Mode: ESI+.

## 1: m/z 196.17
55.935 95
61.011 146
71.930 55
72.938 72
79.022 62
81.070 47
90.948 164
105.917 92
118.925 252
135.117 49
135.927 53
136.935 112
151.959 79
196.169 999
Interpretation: Small ions: 135.117 C10H15+, 81.070 C6H9+. RT 3.7 min.

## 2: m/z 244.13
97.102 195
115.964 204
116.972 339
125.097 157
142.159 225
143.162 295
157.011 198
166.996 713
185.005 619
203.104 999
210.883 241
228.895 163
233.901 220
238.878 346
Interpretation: Small ions: 125.097 C8H13O+. RT 3.7 min.

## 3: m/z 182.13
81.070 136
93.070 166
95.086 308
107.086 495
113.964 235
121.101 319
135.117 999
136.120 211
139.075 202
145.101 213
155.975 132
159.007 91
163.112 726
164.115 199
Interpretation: Small ions: 135.117 C10H15+, 107.086 C8H11+, 95.086 C7H11+, 93.070 C7H9+, 81.070 C6H9+. RT 3.7 min.

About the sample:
Source: Euphorbiaceae
Instrument: Q-Exactive Plus
Study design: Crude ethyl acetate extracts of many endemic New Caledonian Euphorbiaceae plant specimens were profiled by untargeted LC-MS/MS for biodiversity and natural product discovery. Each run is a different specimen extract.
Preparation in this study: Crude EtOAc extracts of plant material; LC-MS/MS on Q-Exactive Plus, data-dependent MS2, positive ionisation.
This injection: material: plant crude extract; extract: ethyl acetate; method: Q-Exactive Plus, ddMS2, positive mode; setting: New Caledonia
Title: New Caledonian Euphorbiaceae part2
